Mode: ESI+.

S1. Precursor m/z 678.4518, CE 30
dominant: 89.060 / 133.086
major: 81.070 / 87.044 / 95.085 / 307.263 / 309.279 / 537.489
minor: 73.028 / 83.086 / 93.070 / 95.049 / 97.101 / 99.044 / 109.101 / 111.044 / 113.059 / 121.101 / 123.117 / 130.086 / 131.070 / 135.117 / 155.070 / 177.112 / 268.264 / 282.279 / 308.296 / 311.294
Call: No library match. No confident formula. Low-mass fragments fit 155.070 C8H11O3+, 135.117 C10H15+, 133.086 C6H13O3+, 131.070 C6H11O3+, 130.086 C6H12NO2+, 123.117 C9H15+, 121.101 C9H13+, 111.044 C6H7O2+, 109.101 C8H13+, 97.101 C7H13+, 95.085 C7H11+, 95.049 C6H7O+, 93.070 C7H9+, 89.060 C4H9O2+, 87.044 C4H7O2+, 83.086 C6H11+, 81.070 C6H9+, 73.028 C3H5O2+. The spectrum may be mixed. Eluted at 393 s.

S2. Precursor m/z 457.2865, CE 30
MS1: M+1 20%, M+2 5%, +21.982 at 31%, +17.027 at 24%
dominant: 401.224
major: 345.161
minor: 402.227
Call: Ion C28H42O3P+, likely [M+H]+ of C28H41O3P; structure open. Confidence 0.71. Eluted at 389 s.
Peak formulas, by exact mass: m/z 345.161 C20H26O3P+; m/z 401.224 C24H34O3P+ (C4H8 lost)
Possible structures for C28H41O3P [M+H]+ (probability): CC(C)(C)c1cc(C(C)(C)C)c2op(O)oc3c(C(C)(C)C)cc(C(C)(C)C)cc3c2c1 (0.27); none of these (0.73)

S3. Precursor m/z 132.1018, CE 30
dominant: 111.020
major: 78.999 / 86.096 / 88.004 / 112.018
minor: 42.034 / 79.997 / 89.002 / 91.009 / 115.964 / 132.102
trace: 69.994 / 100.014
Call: Composition C6H14NO2+; not identified further. Some main peaks are unassigned, so the spectrum may be mixed. The spectrum may be mixed. Eluted at 391 s.

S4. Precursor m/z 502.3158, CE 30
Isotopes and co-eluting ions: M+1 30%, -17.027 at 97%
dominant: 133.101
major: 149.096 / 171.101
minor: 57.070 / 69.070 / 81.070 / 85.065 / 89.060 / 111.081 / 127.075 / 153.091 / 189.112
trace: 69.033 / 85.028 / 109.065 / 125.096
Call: Likely CCCc1ccc(C2OC(C(O)CO)C3OC(c4ccc(CCC)cc4)OC(CCC)C3O2)cc1 (C29H40O6, [M+NH4]+). Likely class: Benzene and substituted derivatives. Confidence 0.80. Eluted at 379 s.
Peak formulas, by exact mass: m/z 57.070 C4H9+; m/z 69.070 C5H9+; m/z 81.070 C6H9+; m/z 85.065 C5H9O+; m/z 111.081 C7H11O+; m/z 127.075 C7H11O2+; m/z 133.101 C10H13+; m/z 149.096 C10H13O+; m/z 153.091 C9H13O2+; m/z 171.101 C9H15O3+; m/z 189.112 C9H17O4+
Possible structures for C29H40O6 [M+NH4]+ (probability): CCCc1ccc(C2OC(C(O)CO)C3OC(c4ccc(CCC)cc4)OC(CCC)C3O2)cc1 (0.80); none of these (0.20)

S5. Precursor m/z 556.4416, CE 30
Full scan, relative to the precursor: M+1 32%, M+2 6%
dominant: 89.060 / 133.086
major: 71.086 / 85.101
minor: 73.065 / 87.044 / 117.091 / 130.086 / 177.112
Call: Tentatively Octaethylene glycol monododecyl ether, CCCCCCCCCCCCOCCOCCOCCOCCOCCOCCOCCOCCO or a related isomer (C28H58O9, [M+NH4]+). Likely class: Organooxygen compounds. Confidence 0.57. Eluted at 388 s.
Peak formulas, by exact mass: m/z 71.086 C5H11+; m/z 73.065 C4H9O+; m/z 85.101 C6H13+; m/z 87.044 C4H7O2+; m/z 89.060 C4H9O2+; m/z 117.091 C6H13O2+; m/z 133.086 C6H13O3+; m/z 177.112 C8H17O4+
Possible structures for C28H58O9 [M+NH4]+ (probability): Octaethylene glycol monododecyl ether, CCCCCCCCCCCCOCCOCCOCCOCCOCCOCCOCCOCCO (0.57); none of these (0.43)

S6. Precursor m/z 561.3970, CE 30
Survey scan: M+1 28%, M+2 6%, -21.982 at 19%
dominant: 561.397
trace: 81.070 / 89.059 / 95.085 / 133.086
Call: Tentatively Octaethylene glycol monododecyl ether, CCCCCCCCCCCCOCCOCCOCCOCCOCCOCCOCCOCCO or a related isomer (C28H58O9, [M+Na]+). Likely class: Organooxygen compounds. This ion alone may not settle the call. Confidence 0.53. Eluted at 389 s.
Peak formulas, by exact mass: m/z 81.070 C6H9+; m/z 89.059 C4H9O2+; m/z 95.085 C7H11+; m/z 133.086 C6H13O3+; m/z 561.397 C28H58NaO9+ (precursor)

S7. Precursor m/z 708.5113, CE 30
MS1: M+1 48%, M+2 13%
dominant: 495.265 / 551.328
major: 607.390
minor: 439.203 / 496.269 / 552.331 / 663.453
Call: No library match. Tentative formulas, best first: C44H71NO4P+ 0.30. Eluted at 390 s.

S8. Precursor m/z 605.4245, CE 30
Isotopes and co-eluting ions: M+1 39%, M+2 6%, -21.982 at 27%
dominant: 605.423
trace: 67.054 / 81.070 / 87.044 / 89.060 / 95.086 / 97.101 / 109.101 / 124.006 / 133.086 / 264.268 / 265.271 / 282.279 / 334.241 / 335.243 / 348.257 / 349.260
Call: Composition C30H62NaO10+; not identified further. Likely class: Organooxygen compounds. This ion alone may not settle the call. Confidence 0.98. Eluted at 388 s.
Peak formulas, by exact mass: m/z 67.054 C5H7+; m/z 81.070 C6H9+; m/z 87.044 C4H7O2+; m/z 89.060 C4H9O2+; m/z 95.086 C7H11+; m/z 97.101 C7H13+; m/z 109.101 C8H13+; m/z 133.086 C6H13O3+; m/z 335.243 C17H35O6+; m/z 605.423 C30H62NaO10+ (precursor)

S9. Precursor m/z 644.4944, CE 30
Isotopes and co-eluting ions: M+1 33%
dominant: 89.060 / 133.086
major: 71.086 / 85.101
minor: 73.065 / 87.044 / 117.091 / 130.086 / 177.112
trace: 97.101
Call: Tentatively CCCCCCCCCCCCOCCOCCOCCOCCOCCOCCOCCOCCOCCOCCO or a related isomer (C32H66O11, [M+NH4]+). Likely class: Organooxygen compounds. Confidence 0.52. Eluted at 387 s.
Peak formulas, by exact mass: m/z 71.086 C5H11+; m/z 73.065 C4H9O+; m/z 85.101 C6H13+; m/z 87.044 C4H7O2+; m/z 89.060 C4H9O2+; m/z 117.091 C6H13O2+; m/z 133.086 C6H13O3+; m/z 177.112 C8H17O4+
Possible structures for C32H66O11 [M+NH4]+ (probability): CCCCCCCCCCCCOCCOCCOCCOCCOCCOCCOCCOCCOCCOCCO (0.52); none of these (0.48)

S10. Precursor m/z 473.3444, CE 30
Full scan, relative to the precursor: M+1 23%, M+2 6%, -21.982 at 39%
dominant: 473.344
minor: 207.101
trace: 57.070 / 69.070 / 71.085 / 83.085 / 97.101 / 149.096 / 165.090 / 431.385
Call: Composition C24H50NaO7+; not identified further. This ion alone may not settle the call. Eluted at 391 s.

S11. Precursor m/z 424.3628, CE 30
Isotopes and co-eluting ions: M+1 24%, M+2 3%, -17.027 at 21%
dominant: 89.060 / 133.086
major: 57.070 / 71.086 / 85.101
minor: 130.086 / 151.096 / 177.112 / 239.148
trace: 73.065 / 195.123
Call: Tentatively Laureth-5, CCCCCCCCCCCCOCCOCCOCCOCCOCCO or a related isomer (C22H46O6, [M+NH4]+). Likely class: Organooxygen compounds. Confidence 0.69. Eluted at 391 s.
Peak formulas, by exact mass: m/z 57.070 C4H9+; m/z 71.086 C5H11+; m/z 85.101 C6H13+; m/z 151.096 C6H15O4+; m/z 239.148 C10H23O6+
Possible structures for C22H46O6 [M+NH4]+ (probability): Laureth-5, CCCCCCCCCCCCOCCOCCOCCOCCOCCO (0.69); CCCCCC(C)CCCCCOCCOCCOCCOCCOCCO (0.07); CCCCCCCCC(C)CCOCCOCCOCCOCCOCCO (0.06); CCCCCCC(C)CCCCOCCOCCOCCOCCOCCO (0.03); none of these (0.15)

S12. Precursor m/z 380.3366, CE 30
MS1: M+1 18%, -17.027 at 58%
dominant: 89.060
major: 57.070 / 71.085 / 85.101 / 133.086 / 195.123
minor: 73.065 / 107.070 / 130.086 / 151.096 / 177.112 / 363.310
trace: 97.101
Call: [M+NH4]+ of C20H42O5; probably 3,6,9,12-Tetraoxatetracosan-1-ol, CCCCCCCCCCCCOCCOCCOCCOCCO or a near isomer. Likely class: Organooxygen compounds. Confidence 0.81. Eluted at 391 s.
Peak formulas, by exact mass: m/z 57.070 C4H9+; m/z 71.085 C5H11+; m/z 73.065 C4H9O+; m/z 85.101 C6H13+; m/z 107.070 C4H11O3+; m/z 151.096 C6H15O4+; m/z 195.123 C8H19O5+; m/z 363.310 C20H43O5+ (NH3 lost)
Possible structures for C20H42O5 [M+NH4]+ (probability): 3,6,9,12-Tetraoxatetracosan-1-ol, CCCCCCCCCCCCOCCOCCOCCOCCO (0.81); 2-[2-[2-[2-(5-methylundecoxy)ethoxy]ethoxy]ethoxy]ethanol, CCCCCCC(C)CCCCOCCOCCOCCOCCO (0.05); none of these (0.14)

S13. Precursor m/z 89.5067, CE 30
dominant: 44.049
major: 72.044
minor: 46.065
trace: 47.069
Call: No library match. No confident formula. Eluted at 388 s.

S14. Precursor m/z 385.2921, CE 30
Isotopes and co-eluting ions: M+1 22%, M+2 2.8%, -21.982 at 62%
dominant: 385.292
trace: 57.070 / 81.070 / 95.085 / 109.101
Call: [M+Na]+ of C20H42O5; probably 3,6,9,12-Tetraoxatetracosan-1-ol, CCCCCCCCCCCCOCCOCCOCCOCCO or a near isomer. Likely class: Organooxygen compounds. This ion alone may not settle the call. Confidence 0.84. Eluted at 392 s.
Peak formulas, by exact mass: m/z 57.070 C4H9+; m/z 81.070 C6H9+; m/z 95.085 C7H11+; m/z 109.101 C8H13+; m/z 385.292 C20H42NaO5+ (precursor)

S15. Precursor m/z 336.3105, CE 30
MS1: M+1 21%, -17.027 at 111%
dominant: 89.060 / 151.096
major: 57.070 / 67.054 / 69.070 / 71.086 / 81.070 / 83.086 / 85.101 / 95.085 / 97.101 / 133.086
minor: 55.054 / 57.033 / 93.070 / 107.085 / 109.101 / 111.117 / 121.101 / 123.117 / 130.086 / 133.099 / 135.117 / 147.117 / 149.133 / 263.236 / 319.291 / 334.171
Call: [M+NH4]+ of C18H38O4; probably Triethylene Glycol Monododecyl Ether, CCCCCCCCCCCCOCCOCCOCCO or a near isomer. Confidence 0.75. Eluted at 392 s.
Peak formulas, by exact mass: m/z 55.054 C4H7+; m/z 57.033 C3H5O+; m/z 57.070 C4H9+; m/z 67.054 C5H7+; m/z 69.070 C5H9+; m/z 71.086 C5H11+; m/z 81.070 C6H9+; m/z 83.086 C6H11+; m/z 85.101 C6H13+; m/z 93.070 C7H9+; m/z 95.085 C7H11+; m/z 97.101 C7H13+; m/z 107.085 C8H11+; m/z 109.101 C8H13+; m/z 111.117 C8H15+; m/z 121.101 C9H13+; m/z 123.117 C9H15+; m/z 135.117 C10H15+; m/z 147.117 C11H15+; m/z 151.096 C6H15O4+
Possible structures for C18H38O4 [M+NH4]+ (probability): Triethylene Glycol Monododecyl Ether, CCCCCCCCCCCCOCCOCCOCCO (0.75); 2-[2-[2-(10-methylundecoxy)ethoxy]ethoxy]ethanol, CC(C)CCCCCCCCCOCCOCCOCCO (0.03); none of these (0.22)

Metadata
Organism or sample type: Lacticaseibacillus casei
Mass spectrometer: Thermo Orbitrap Exploris 120
Run details: material: bacterial cells; genotype: evolved strain; method: positive ion mode, reversed phase; time: 2 hours; dose: 1.5 mM; medium: MRS; treatment: hydrogen peroxide oxidative stress
Data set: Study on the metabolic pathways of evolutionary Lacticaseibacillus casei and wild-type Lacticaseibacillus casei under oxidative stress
